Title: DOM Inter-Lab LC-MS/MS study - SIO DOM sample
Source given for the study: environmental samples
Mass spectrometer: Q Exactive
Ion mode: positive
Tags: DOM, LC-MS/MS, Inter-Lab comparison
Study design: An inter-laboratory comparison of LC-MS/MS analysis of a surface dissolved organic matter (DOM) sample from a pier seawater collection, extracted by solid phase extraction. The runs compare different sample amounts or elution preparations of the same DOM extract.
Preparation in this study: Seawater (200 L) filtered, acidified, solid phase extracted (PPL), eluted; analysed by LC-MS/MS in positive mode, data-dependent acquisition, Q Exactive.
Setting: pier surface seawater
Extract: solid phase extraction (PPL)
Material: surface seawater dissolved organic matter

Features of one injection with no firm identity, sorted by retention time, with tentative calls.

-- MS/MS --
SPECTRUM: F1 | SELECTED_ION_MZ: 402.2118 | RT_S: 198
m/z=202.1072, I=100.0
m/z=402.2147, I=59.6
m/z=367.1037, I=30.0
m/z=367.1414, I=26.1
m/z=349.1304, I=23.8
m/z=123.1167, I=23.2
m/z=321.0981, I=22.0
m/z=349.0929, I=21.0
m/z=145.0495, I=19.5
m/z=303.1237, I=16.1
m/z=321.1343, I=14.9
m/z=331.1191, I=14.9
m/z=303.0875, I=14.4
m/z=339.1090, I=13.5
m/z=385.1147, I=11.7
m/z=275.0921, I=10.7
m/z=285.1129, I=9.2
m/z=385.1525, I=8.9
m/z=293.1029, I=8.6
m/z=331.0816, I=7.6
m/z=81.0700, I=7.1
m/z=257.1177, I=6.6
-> Low-mass fragments fit 145.0495 C6H9O4+, 123.1167 C9H15+, 81.0700 C6H9+.

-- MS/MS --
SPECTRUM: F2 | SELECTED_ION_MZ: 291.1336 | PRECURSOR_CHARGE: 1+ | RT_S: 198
m/z=291.1339, I=100.0 (precursor)
m/z=273.1230, I=17.8 (C15H17N2O3+ (H2O lost))
m/z=274.1064, I=11.0 (C15H16NO4+ (NH3 lost))
m/z=273.0866, I=8.3
m/z=273.1594, I=8.2
m/z=246.1122, I=7.7 (C14H16NO3+ (CH3NO lost))
m/z=245.1314, I=6.6
m/z=256.0929, I=5.2
m/z=121.0649, I=4.9 (C8H9O+)
m/z=255.1134, I=4.7 (C15H15N2O2+ (2 H2O lost))
m/z=184.0757, I=4.7 (C12H10NO+)
m/z=230.1173, I=4.7 (C14H16NO2+ (CH3NO2 lost))
m/z=217.0986, I=4.6
m/z=124.0756, I=3.7 (C7H10NO+)
m/z=228.1018, I=3.7 (C14H14NO2+ (CH5NO2 lost))
m/z=245.0906, I=3.1
m/z=238.1151, I=2.9
m/z=123.0802, I=2.8
m/z=256.1258, I=2.7
m/z=263.1387, I=2.5 (C14H19N2O3+ (CO lost))
m/z=99.0442, I=2.5 (C5H7O2+)
m/z=122.0601, I=2.2 (C7H8NO+)
-> Ion C15H19N2O4+, likely [M+H]+ of C15H18N2O4; structure open. Confidence 0.73.

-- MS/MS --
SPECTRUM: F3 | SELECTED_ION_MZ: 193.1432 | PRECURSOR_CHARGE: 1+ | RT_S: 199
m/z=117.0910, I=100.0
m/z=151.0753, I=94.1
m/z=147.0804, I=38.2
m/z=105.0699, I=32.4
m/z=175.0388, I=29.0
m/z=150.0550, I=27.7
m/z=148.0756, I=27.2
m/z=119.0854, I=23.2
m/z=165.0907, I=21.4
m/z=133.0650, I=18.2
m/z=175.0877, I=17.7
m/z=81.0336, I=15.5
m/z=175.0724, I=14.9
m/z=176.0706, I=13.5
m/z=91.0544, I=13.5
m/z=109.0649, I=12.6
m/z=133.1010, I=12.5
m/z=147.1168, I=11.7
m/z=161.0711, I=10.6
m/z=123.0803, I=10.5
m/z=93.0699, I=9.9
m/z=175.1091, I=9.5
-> Ion C9H21O4+, likely [M+H]+ of C9H20O4; structure open.

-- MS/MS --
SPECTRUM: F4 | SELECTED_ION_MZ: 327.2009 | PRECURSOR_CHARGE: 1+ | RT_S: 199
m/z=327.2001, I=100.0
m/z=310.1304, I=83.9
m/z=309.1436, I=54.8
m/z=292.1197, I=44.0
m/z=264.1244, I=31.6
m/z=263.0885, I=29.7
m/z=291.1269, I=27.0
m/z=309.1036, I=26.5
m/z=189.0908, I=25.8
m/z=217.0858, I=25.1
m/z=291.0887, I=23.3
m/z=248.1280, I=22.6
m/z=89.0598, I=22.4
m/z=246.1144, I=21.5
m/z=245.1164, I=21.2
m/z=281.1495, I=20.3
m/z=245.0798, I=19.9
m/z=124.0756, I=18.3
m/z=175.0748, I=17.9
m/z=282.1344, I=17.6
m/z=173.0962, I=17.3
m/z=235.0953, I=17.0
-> Best ion formula, uncertain: C14H31O8+. Some main peaks are unassigned, so the spectrum may be mixed.

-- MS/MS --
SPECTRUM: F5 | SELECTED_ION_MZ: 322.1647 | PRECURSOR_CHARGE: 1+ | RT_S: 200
m/z=322.1651, I=100.0 (precursor)
m/z=304.1190, I=8.8
m/z=181.0981, I=7.5
m/z=244.0964, I=7.5 (C14H14NO3+ (C3H10O2 lost))
m/z=304.1552, I=5.7 (C17H22NO4+ (H2O lost))
m/z=276.1239, I=5.7 (C15H18NO4+ (C2H6O lost))
m/z=269.1382, I=4.7 (C14H21O5+ (C3H3N lost))
m/z=290.1015, I=4.6
m/z=269.1016, I=4.3
m/z=305.1125, I=3.9
m/z=305.1493, I=3.7
m/z=139.0388, I=3.4 (C7H7O3+)
m/z=276.1598, I=3.0 (C16H22NO3+ (CH2O2 lost))
m/z=230.1535, I=2.8 (C15H20NO+ (C2H4O4 lost))
m/z=138.0914, I=2.8 (C8H12NO+)
m/z=287.1101, I=2.7
m/z=97.0648, I=2.6 (C6H9O+)
m/z=168.0654, I=2.5 (C8H10NO3+)
m/z=185.0938, I=2.5
m/z=232.1326, I=2.5 (C14H18NO2+ (C3H6O3 lost))
m/z=241.1066, I=2.4 (C12H17O5+ (C5H7N lost))
m/z=258.1117, I=2.3 (C15H16NO3+ (C2H8O2 lost))
-> Best ion formula, uncertain: C17H24NO5+. Confidence 0.60.

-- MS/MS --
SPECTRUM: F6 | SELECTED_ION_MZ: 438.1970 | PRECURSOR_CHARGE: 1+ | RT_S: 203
m/z=155.0702, I=100.0 (C8H11O3+)
m/z=367.1394, I=90.1 (C18H23O8+ (H9NO3 lost))
m/z=195.0649, I=62.8 (C10H11O4+)
m/z=213.0755, I=61.2 (C10H13O5+)
m/z=349.1284, I=59.3 (C18H21O7+ (H11NO4 lost))
m/z=137.0598, I=44.8 (C8H9O2+)
m/z=385.1516, I=44.1
m/z=421.1610, I=38.9
m/z=231.0856, I=36.9 (C10H15O6+)
m/z=403.1482, I=35.1
m/z=109.0284, I=26.4 (C6H5O2+)
m/z=331.1171, I=26.0
m/z=111.0440, I=24.5 (C6H7O2+)
m/z=420.1315, I=21.0
m/z=81.0336, I=20.8 (C5H5O+)
m/z=403.1034, I=19.2
m/z=183.0654, I=17.9 (C9H11O4+)
m/z=109.0648, I=17.9 (C7H9O+)
m/z=177.0545, I=16.9 (C10H9O3+)
m/z=141.0544, I=16.6 (C7H9O3+)
m/z=421.1108, I=16.1
m/z=167.0698, I=14.8 (C9H11O3+)
-> Best ion formula, uncertain: C18H32NO11+. Confidence 0.75.

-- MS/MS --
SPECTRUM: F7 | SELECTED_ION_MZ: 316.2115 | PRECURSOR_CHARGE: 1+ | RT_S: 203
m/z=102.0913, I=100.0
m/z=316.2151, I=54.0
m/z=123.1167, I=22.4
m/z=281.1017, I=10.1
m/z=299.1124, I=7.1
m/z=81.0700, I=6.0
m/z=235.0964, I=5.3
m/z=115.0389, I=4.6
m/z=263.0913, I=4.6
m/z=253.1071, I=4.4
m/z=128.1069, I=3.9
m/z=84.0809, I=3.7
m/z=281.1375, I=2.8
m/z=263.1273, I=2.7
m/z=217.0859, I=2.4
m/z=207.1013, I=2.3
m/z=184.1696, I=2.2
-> Low-mass fragments fit 123.1167 C9H15+, 102.0913 C5H12NO+, 81.0700 C6H9+. Ranked ion formulas (unconfirmed): C16H30NO5+ (51% of fragment height).

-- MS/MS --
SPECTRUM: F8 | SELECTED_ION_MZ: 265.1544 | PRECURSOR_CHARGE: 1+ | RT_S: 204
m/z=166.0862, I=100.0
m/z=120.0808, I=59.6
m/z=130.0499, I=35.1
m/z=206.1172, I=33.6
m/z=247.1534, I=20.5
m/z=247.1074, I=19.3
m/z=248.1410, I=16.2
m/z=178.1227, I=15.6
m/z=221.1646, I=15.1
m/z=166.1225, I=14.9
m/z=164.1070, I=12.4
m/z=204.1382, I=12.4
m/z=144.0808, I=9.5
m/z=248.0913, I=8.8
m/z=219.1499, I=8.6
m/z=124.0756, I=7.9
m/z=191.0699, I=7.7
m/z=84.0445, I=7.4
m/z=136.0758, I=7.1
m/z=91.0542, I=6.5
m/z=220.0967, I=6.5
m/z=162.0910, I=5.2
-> Precursor loses CO2 to 221.1646. Ranked ion formulas (unconfirmed): C14H21N2O3+ (77% of fragment height). If C14H21N2O3+: fragments: 221.1646 C13H21N2O+, 220.0967 C12H14NO3+, 219.1499 C13H19N2O+, 206.1172 C12H16NO2+, 204.1382 C13H18NO+, 191.0699 C11H11O3+, 178.1227 C11H16NO+, 166.1225 C10H16NO+, 166.0862 C9H12NO2+, 164.1070 C10H14NO+, 162.0910 C10H12NO+, 144.0808 C10H10N+, 136.0758 C8H10NO+, 130.0499 C5H8NO3+, 124.0756 C7H10NO+, 120.0808 C8H10N+, 91.0542 C7H7+, 84.0445 C4H6NO+.

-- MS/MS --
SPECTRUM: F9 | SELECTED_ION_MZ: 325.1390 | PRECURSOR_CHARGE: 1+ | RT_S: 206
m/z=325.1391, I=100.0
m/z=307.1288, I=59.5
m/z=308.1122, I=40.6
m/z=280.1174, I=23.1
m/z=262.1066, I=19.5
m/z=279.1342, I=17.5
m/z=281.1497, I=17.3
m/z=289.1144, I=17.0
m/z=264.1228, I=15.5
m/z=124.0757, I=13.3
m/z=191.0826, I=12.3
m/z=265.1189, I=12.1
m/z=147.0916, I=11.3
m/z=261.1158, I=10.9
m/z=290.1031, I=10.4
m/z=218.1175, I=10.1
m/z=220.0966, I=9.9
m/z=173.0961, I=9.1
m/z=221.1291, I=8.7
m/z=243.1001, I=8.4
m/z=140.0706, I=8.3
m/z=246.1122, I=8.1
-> Likely calcium adduct ion: CaC12H26N2O4Na+. Confidence 0.68.

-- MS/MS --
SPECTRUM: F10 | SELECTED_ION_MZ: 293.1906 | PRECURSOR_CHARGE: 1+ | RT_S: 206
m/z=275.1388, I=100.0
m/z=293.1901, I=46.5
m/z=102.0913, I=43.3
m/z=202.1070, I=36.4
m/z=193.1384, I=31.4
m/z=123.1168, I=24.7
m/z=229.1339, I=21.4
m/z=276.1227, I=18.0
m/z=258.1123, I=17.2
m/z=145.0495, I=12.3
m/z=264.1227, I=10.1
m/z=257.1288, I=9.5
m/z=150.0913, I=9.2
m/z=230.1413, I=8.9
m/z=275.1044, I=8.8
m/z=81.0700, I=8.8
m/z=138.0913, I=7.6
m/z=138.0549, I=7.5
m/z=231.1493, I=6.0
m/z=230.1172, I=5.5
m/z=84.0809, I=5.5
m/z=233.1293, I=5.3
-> Low-mass fragments fit 123.1168 C9H15+, 102.0913 C5H12NO+, 84.0809 C5H10N+, 81.0700 C6H9+.

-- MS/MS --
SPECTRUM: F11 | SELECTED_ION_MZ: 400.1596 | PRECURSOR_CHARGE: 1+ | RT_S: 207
m/z=365.1245, I=100.0
m/z=347.1132, I=63.1 (C18H19O7+ (2 H2O + NH3 lost))
m/z=383.1359, I=61.1
m/z=319.1184, I=58.8 (C17H19O6+ (CH7NO3 lost))
m/z=301.1077, I=41.0 (C17H17O5+ (CH9NO4 lost))
m/z=337.1293, I=32.7
m/z=347.1501, I=27.5
m/z=329.1025, I=27.3 (C18H17O6+ (H9NO3 lost))
m/z=273.1129, I=26.4 (C16H17O4+)
m/z=400.1579, I=19.4 (precursor)
m/z=365.0857, I=19.2
m/z=365.1614, I=19.2
m/z=329.1394, I=17.8
m/z=255.1015, I=17.6 (C16H15O3+)
m/z=301.1439, I=17.5
m/z=259.0974, I=16.5 (C15H15O4+)
m/z=291.1235, I=16.5 (C16H19O5+)
m/z=231.1012, I=14.9 (C14H15O3+)
m/z=319.0816, I=14.6 (C16H15O7+ (C2H11NO2 lost))
m/z=283.0972, I=14.5 (C17H15O4+)
m/z=257.1172, I=14.4 (C16H17O3+)
m/z=229.1221, I=14.0 (C15H17O2+)
-> Ion C18H26NO9+, likely [M+NH4]+ of C18H22O9; structure open. Confidence 0.98.

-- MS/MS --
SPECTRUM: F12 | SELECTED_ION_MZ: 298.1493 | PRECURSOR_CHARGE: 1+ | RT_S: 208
m/z=117.0546, I=100.0 (C5H9O3+)
m/z=103.0753, I=19.4 (C5H11O2+)
m/z=103.0390, I=14.5 (C4H7O3+)
m/z=223.1176, I=10.3 (C9H19O6+ (C2H5NO2 lost))
m/z=161.0810, I=5.5 (C7H13O4+)
m/z=281.1229, I=5.3 (C11H21O8+ (NH3 lost))
m/z=235.1178, I=5.3 (C10H19O6+ (CH5NO2 lost))
m/z=280.1187, I=5.2
m/z=263.0920, I=2.4
m/z=221.1010, I=2.1
m/z=234.1122, I=2.1
m/z=87.0441, I=2.1
-> Tentatively COC(=O)COCCOCCOCCOCC(=O)O (C11H20O8, [M+NH4]+). Class: Carboxylic acids and derivatives. Confidence 0.57.
Chance of each structure for C11H20O8 [M+NH4]+: COC(=O)COCCOCCOCCOCC(=O)O, p=0.57; none of these, p=0.43

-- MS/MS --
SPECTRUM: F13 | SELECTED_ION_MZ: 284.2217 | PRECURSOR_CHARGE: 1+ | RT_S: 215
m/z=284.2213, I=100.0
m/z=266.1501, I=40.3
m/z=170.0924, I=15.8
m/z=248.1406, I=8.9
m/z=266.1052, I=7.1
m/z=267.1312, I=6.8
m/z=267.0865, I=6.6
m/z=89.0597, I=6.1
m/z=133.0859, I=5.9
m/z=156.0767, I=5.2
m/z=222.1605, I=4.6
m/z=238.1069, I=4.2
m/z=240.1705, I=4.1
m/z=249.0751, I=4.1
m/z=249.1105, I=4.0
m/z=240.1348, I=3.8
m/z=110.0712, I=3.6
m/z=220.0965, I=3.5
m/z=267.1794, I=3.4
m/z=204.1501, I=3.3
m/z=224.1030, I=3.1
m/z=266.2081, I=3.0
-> Best ion formula, uncertain: C16H30NO3+. The call may need more than this one scan.

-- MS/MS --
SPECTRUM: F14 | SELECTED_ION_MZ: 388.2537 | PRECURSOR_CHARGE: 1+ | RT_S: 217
m/z=89.0597, I=100.0 (C4H9O2+)
m/z=133.0859, I=73.4 (C6H13O3+)
m/z=353.1278, I=39.9
m/z=371.2272, I=35.9 (C16H35O9+ (NH3 lost))
m/z=335.1165, I=32.4
m/z=307.1213, I=25.2
m/z=177.1121, I=21.3 (C8H17O4+)
m/z=289.1101, I=20.0
m/z=371.1388, I=16.4
m/z=325.1324, I=14.9
m/z=317.1057, I=14.7
m/z=335.1522, I=12.7
m/z=261.1146, I=11.4
m/z=353.0880, I=10.0
m/z=271.0993, I=9.5
m/z=243.1014, I=9.2
m/z=307.0844, I=8.8
m/z=353.1623, I=8.7
m/z=317.1417, I=8.0
m/z=247.0962, I=7.9
m/z=335.0775, I=7.7
m/z=245.1171, I=7.2
-> Tentatively Octaethylene glycol, OCCOCCOCCOCCOCCOCCOCCOCCO (C16H34O9, [M+NH4]+). Class: Organooxygen compounds. Confidence 0.60.
Chance of each structure for C16H34O9 [M+NH4]+: Octaethylene glycol, OCCOCCOCCOCCOCCOCCOCCOCCO, p=0.60; none of these, p=0.40

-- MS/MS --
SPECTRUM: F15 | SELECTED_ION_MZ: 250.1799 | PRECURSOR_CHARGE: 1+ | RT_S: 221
m/z=250.1801, I=100.0 (precursor)
m/z=91.0542, I=39.2 (C7H7+)
m/z=158.1175, I=19.8 (C8H16NO2+ (C7H8 lost))
m/z=232.1329, I=2.8
m/z=232.0963, I=2.6
m/z=190.0499, I=2.5
m/z=204.1012, I=1.4
m/z=232.0607, I=1.3
m/z=208.0603, I=0.9
m/z=204.0653, I=0.9
m/z=122.0964, I=0.8
-> Ion C15H24NO2+, likely [M]+ of C15H24NO2; structure open. Confidence 0.89.
Chance of each structure: C[N+](C)(CCCCCC(=O)O)Cc1ccccc1 as [M]+ (in silico), p=0.21; 8-(benzylamino)octanoic acid, O=C(O)CCCCCCCNCc1ccccc1 as [M+H]+, p=0.03; none of these, p=0.76
